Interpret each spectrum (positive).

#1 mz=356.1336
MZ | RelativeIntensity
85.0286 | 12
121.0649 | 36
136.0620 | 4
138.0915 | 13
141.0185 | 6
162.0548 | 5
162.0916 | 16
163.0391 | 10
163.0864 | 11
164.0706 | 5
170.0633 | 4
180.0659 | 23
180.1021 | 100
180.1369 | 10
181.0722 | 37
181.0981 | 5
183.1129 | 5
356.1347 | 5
Ion C16H22NO8+, likely [M+H]+ of C16H21NO8; structure open. (p = 0.80). RT 0.7 min.
Structure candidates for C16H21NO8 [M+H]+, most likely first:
  CC(=O)NCCc1ccc(OC2OC(C(=O)O)C(O)C(O)C2O)cc1 (in silico): 0.08
  CCc1ccc(OC2OC(C(=O)O)C(O)C(O)C2O)c(NC(C)=O)c1: 0.07
  not listed: 0.85
Fragment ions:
  m/z 356.1347 precursor
  m/z 180.1021 C10H14NO2+
  m/z 180.0659 C9H10NO3+
  m/z 164.0706 C9H10NO2+
  m/z 163.0391 C9H7O3+
  m/z 162.0916 C10H12NO+
  m/z 162.0548 C9H8NO2+
  m/z 141.0185 C6H5O4+
  m/z 138.0915 C8H12NO+
  m/z 121.0649 C8H9O+
  m/z 85.0286 C4H5O2+

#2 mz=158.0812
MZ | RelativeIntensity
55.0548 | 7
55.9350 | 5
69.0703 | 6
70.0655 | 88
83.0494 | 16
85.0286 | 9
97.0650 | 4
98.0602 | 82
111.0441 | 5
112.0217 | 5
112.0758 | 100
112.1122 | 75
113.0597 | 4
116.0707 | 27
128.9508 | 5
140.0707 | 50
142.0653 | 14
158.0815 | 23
Ion C7H12NO3+, likely [M+H]+ of C7H11NO3; structure open. A better scan would help confirm this. (p = 0.88). RT 0.6 min.
Fragment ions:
  m/z 158.0815 precursor
  m/z 140.0707 C7H10NO2+ (H2O lost)
  m/z 116.0707 C5H10NO2+ (C2H2O lost)
  m/z 113.0597 C6H9O2+ (CH3NO lost)
  m/z 112.0758 C6H10NO+ (CH2O2 lost)
  m/z 111.0441 C6H7O2+ (CH5NO lost)
  m/z 98.0602 C5H8NO+ (C2H4O2 lost)
  m/z 97.0650 C6H9O+ (CH3NO2 lost)
  m/z 85.0286 C4H5O2+ (C3H7NO lost)
  m/z 83.0494 C5H7O+ (C2H5NO2 lost)
  m/z 70.0655 C4H8N+ (C3H4O3 lost)
  m/z 69.0703 C5H9+ (C2H3NO3 lost)
  m/z 55.0548 C4H7+

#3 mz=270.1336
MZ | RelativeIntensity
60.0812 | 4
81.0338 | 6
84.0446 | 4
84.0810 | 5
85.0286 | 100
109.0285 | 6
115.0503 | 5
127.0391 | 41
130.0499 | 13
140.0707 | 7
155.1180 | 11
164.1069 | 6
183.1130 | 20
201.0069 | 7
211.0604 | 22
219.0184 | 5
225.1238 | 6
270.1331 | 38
Ion formula probably C13H20NO5+. (p = 0.74). RT 1.0 min.
Fragment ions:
  m/z 270.1331 precursor
  m/z 211.0604 C10H11O5+ (C3H9N lost)
  m/z 164.1069 C10H14NO+
  m/z 140.0707 C7H10NO2+
  m/z 130.0499 C5H8NO3+
  m/z 127.0391 C6H7O3+
  m/z 109.0285 C6H5O2+
  m/z 85.0286 C4H5O2+
  m/z 84.0810 C5H10N+
  m/z 84.0446 C4H6NO+
  m/z 81.0338 C5H5O+
  m/z 60.0812 C3H10N+

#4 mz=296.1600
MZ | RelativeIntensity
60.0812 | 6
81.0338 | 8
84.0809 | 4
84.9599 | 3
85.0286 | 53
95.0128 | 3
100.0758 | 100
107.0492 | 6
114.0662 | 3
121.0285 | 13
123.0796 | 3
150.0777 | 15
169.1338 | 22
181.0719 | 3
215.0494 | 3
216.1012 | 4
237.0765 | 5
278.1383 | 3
Ion C14H22N3O4+, likely [M+H]+ of C14H21N3O4; structure open. (p = 0.80). RT 0.7 min.
Fragment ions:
  m/z 169.1338 C9H17N2O+
  m/z 121.0285 C7H5O2+
  m/z 107.0492 C7H7O+
  m/z 100.0758 C5H10NO+
  m/z 85.0286 C4H5O2+
  m/z 84.0809 C5H10N+
  m/z 81.0338 C5H5O+
  m/z 60.0812 C3H10N+

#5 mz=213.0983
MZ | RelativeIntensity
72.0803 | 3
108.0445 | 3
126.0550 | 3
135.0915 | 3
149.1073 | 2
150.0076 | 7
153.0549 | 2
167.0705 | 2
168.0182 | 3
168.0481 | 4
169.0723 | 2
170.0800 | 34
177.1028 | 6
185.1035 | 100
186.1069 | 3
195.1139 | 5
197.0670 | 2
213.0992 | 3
[M+H]+ of C8H12N4O3; best candidate, uncertain: CN(C=O)c1c(N)n(C)c(=O)n(C)c1=O. Class: Diazines. (p = 0.67). RT 0.8 min.
Structure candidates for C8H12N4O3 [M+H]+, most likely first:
  CN(C=O)c1c(N)n(C)c(=O)n(C)c1=O: 0.67
  not listed: 0.33
Fragment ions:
  m/z 213.0992 precursor
  m/z 185.1035 C7H13N4O2+ (CO lost)
  m/z 170.0800 C6H10N4O2+•

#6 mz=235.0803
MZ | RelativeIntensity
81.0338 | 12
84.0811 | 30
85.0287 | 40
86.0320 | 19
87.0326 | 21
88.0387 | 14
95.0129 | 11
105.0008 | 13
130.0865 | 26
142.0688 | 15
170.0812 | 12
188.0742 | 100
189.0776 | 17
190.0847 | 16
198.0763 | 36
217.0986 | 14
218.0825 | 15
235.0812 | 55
Composition C8H12N4NaO3+; not identified further. Another ion of the same compound would help confirm this. RT 0.6 min.

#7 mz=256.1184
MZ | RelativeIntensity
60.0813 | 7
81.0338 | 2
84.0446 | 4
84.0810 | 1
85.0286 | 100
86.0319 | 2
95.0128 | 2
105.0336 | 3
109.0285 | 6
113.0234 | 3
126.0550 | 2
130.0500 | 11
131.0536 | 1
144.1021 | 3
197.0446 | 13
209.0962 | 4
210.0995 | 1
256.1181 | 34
[M+H]+ of C12H17NO5; best candidate, uncertain: 2-furoylcarnitine, C[N+](C)(C)CC(CC(=O)[O-])OC(=O)c1ccco1. (p = 0.63). RT 0.6 min.
Structure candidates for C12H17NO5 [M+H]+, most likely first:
  2-furoylcarnitine, C[N+](C)(C)CC(CC(=O)[O-])OC(=O)c1ccco1: 0.63
  not listed: 0.37
Fragment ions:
  m/z 256.1181 precursor
  m/z 197.0446 C9H9O5+ (C3H9N lost)
  m/z 130.0500 C5H8NO3+
  m/z 109.0285 C6H5O2+
  m/z 85.0286 C4H5O2+
  m/z 84.0446 C4H6NO+
  m/z 60.0813 C3H10N+

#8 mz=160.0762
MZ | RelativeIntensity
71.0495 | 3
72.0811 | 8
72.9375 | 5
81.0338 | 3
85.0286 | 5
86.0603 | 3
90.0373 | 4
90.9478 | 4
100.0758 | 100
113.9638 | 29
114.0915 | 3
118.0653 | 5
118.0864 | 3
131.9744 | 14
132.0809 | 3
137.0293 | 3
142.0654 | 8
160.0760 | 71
Composition C10H10NO+; not identified further. RT 0.6 min.

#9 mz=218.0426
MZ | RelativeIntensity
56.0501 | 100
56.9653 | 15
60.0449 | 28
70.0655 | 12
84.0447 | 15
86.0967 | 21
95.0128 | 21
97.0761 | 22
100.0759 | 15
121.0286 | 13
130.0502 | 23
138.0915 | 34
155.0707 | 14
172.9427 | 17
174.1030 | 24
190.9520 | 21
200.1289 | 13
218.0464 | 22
Ion formula probably C9H9NNaO4+. Another ion of the same compound would help confirm this. RT 0.7 min.

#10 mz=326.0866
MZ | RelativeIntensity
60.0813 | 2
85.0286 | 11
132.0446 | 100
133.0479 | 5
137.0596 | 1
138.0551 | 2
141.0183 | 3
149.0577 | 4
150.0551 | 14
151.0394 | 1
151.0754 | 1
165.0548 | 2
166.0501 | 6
Ion formula probably C14H16NO8+. (p = 0.64). RT 1.1 min.
Fragment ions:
  m/z 166.0501 C8H8NO3+
  m/z 150.0551 C8H8NO2+
  m/z 132.0446 C8H6NO+
  m/z 85.0286 C4H5O2+

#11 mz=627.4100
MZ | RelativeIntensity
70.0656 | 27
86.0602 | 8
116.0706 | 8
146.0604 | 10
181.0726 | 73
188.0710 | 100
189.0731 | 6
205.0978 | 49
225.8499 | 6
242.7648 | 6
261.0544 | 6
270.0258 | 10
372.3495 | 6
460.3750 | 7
Small ions: 116.0706 C5H10NO2+, 86.0602 C4H8NO+, 70.0656 C4H8N+. Often a marker: 70.0656 (proline immonium); isomers are possible. RT 1.1 min.

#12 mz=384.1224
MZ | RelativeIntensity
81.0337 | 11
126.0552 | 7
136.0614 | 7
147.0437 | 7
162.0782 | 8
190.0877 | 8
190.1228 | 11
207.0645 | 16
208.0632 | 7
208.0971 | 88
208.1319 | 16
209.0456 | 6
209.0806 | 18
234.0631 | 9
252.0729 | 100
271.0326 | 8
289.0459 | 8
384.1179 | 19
Small ions: 126.0552 C6H8NO2+, 81.0337 C5H5O+. RT 0.9 min.

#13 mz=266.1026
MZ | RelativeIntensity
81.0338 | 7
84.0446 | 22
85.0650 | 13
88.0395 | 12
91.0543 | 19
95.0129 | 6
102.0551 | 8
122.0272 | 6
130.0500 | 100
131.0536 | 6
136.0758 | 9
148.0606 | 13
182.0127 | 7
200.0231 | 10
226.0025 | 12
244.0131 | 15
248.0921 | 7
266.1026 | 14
Ion formula probably C13H16NO5+. A better scan would help confirm this. (p = 0.78). RT 0.6 min.
Fragment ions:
  m/z 266.1026 precursor
  m/z 248.0921 C13H14NO4+ (H2O lost)
  m/z 148.0606 C5H10NO4+
  m/z 136.0758 C8H10NO+
  m/z 130.0500 C5H8NO3+
  m/z 102.0551 C4H8NO2+
  m/z 95.0129 C5H3O2+
  m/z 91.0543 C7H7+
  m/z 88.0395 C3H6NO2+
  m/z 85.0650 C5H9O+
  m/z 84.0446 C4H6NO+
  m/z 81.0338 C5H5O+

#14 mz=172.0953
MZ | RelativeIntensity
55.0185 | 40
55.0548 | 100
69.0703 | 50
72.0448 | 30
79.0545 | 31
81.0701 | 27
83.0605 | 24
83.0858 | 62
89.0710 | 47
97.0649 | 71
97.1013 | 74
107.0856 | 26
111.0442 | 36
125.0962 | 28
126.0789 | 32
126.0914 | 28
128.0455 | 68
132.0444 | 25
Ion C8H14NO3+, likely [M+H]+ of C8H13NO3; structure open. (p = 0.76). RT 0.2 min.
Fragment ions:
  m/z 126.0914 C7H12NO+ (CH2O2 lost)
  m/z 111.0442 C6H7O2+ (C2H7NO lost)
  m/z 97.1013 C7H13+ (CHNO3 lost)
  m/z 97.0649 C6H9O+ (C2H5NO2 lost)
  m/z 83.0858 C6H11+ (C2H3NO3 lost)
  m/z 81.0701 C6H9+ (C2H5NO3 lost)
  m/z 79.0545 C6H7+ (C2H7NO3 lost)
  m/z 72.0448 C3H6NO+
  m/z 69.0703 C5H9+
  m/z 55.0548 C4H7+
  m/z 55.0185 C3H3O+

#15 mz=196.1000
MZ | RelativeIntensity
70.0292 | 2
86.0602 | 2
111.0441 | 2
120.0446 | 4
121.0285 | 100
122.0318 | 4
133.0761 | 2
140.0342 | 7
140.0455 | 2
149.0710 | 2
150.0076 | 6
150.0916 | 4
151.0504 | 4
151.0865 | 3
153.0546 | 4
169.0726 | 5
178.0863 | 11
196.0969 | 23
Ion formula probably C7H18NO3S+. Another ion of the same compound would help confirm this. Much of the strong signal is not assigned to this ion. RT 0.6 min.

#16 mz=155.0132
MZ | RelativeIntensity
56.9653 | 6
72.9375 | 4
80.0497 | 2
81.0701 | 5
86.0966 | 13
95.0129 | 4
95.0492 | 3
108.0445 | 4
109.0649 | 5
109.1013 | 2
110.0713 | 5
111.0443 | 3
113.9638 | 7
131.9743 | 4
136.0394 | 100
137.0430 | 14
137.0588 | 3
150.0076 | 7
No confident match or formula. RT 0.7 min.

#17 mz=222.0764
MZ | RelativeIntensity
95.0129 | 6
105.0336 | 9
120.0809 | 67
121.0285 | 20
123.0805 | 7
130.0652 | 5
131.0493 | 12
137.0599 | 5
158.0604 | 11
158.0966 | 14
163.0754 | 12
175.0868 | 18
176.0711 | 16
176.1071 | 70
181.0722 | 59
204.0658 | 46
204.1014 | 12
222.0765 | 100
Ion C11H12NO4+, likely [M+H]+ of C11H11NO4; structure open. (p = 0.82). RT 0.7 min.
Fragment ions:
  m/z 222.0765 precursor
  m/z 204.0658 C11H10NO3+ (H2O lost)
  m/z 176.0711 C10H10NO2+ (CH2O2 lost)
  m/z 163.0754 C10H11O2+ (CHNO2 lost)
  m/z 158.0604 C10H8NO+ (CH2O2 + H2O lost)
  m/z 137.0599 C8H9O2+ (C3H3NO2 lost)
  m/z 131.0493 C9H7O+ (C2H5NO3 lost)
  m/z 130.0652 C9H8N+ (C2H4O4 lost)
  m/z 123.0805 C8H11O+ (C3HNO3 lost)
  m/z 121.0285 C7H5O2+
  m/z 120.0809 C8H10N+
  m/z 105.0336 C7H5O+
  m/z 95.0129 C5H3O2+

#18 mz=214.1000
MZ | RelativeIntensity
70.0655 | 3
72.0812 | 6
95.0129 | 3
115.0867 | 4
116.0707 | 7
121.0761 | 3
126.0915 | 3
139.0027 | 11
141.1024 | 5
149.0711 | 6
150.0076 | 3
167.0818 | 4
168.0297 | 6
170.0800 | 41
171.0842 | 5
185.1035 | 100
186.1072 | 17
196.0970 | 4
Small ions: 72.0812 C4H10N+. RT 0.6 min.

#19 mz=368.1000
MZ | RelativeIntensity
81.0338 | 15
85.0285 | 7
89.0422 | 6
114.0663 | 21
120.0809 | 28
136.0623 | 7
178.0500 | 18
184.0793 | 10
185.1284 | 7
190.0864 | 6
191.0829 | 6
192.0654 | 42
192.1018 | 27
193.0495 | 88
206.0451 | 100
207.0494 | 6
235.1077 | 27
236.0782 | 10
Ion formula probably C16H18NO9+. A better scan would help confirm this. (p = 0.54). RT 0.7 min.
Fragment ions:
  m/z 206.0451 C10H8NO4+
  m/z 193.0495 C10H9O4+
  m/z 192.1018 C11H14NO2+
  m/z 192.0654 C10H10NO3+
  m/z 190.0864 C11H12NO2+
  m/z 178.0500 C9H8NO3+
  m/z 120.0809 C8H10N+
  m/z 85.0285 C4H5O2+
  m/z 81.0338 C5H5O+

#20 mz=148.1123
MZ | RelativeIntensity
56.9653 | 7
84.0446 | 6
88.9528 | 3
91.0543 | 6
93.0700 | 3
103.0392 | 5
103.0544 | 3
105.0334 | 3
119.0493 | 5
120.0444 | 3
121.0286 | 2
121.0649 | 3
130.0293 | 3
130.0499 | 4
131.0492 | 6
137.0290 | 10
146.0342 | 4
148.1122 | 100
Ion formula probably C10H14N+. RT 0.7 min.

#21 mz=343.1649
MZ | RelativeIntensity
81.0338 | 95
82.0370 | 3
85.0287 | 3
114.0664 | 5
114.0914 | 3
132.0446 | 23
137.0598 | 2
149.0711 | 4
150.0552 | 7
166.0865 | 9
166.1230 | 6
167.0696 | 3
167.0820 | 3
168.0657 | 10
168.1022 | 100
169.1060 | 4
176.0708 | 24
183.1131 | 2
Ion C19H23N2O4+, likely [M+H]+ of C19H22N2O4; structure open. (p = 0.80). RT 0.6 min.
Fragment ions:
  m/z 176.0708 C10H10NO2+
  m/z 168.1022 C9H14NO2+
  m/z 168.0657 C8H10NO3+
  m/z 166.1230 C10H16NO+
  m/z 166.0865 C9H12NO2+
  m/z 150.0552 C8H8NO2+
  m/z 132.0446 C8H6NO+
  m/z 81.0338 C5H5O+

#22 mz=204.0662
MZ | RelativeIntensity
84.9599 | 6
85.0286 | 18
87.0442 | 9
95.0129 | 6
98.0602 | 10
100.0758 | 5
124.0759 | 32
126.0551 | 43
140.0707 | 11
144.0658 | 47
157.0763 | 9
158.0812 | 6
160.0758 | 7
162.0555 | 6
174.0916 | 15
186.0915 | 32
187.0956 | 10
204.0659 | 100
Ion formula probably C11H10NO3+. RT 0.6 min.

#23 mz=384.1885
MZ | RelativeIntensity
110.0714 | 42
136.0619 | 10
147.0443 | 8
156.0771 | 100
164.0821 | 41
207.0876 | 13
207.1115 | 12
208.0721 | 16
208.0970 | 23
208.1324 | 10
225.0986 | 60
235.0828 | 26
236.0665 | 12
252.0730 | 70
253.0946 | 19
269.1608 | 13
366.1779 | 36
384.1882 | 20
Tentatively CC(C)CC(NC(=O)C(Cc1cnc[nH]1)NC(=O)C(N)CC(=O)O)C(=O)O or a related isomer (C16H25N5O6, [M+H]+). (p = 0.51). RT 0.6 min.
Fragment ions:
  m/z 384.1882 precursor
  m/z 366.1779 C16H24N5O5+ (H2O lost)
  m/z 269.1608 C12H21N4O3+
  m/z 252.0730 C9H10N5O4+
  m/z 236.0665 C10H10N3O4+
  m/z 235.0828 C10H11N4O3+
  m/z 225.0986 C9H13N4O3+
  m/z 208.0970 C11H14NO3+
  m/z 208.0721 C9H10N3O3+
  m/z 164.0821 C8H10N3O+
  m/z 156.0771 C6H10N3O2+
  m/z 147.0443 C9H7O2+
  m/z 136.0619 C5H6N5+
  m/z 110.0714 C5H8N3+

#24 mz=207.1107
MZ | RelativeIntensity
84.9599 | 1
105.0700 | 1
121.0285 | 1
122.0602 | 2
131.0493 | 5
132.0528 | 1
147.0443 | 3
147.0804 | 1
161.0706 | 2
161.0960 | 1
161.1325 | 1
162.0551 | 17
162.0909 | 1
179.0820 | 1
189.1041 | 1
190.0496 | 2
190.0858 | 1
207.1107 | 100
Composition C9H16N2NaO2+; not identified further. Another ion of the same compound would help confirm this. RT 0.8 min.

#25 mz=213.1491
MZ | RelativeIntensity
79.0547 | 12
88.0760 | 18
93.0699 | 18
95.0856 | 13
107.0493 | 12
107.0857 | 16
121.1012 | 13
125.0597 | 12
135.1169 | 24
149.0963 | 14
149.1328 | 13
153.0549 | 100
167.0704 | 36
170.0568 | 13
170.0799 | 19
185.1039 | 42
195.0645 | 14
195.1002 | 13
Ion C12H21O3+, likely [M+H]+ of C12H20O3; structure open. Much of the strong signal is not assigned to this ion. RT 0.2 min.

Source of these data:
Sample origin: Homo sapiens
MS platform: Q Exactive
Study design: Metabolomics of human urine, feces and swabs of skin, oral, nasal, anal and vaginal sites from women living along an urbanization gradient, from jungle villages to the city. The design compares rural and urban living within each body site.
Clinical group: healthy
Method: C18 positive ESI, Q Exactive
Extract: methanol
Material: urine
Project: Amerindians UrbanizationGradient
Keywords: feces, urine, skin, urban
Accession: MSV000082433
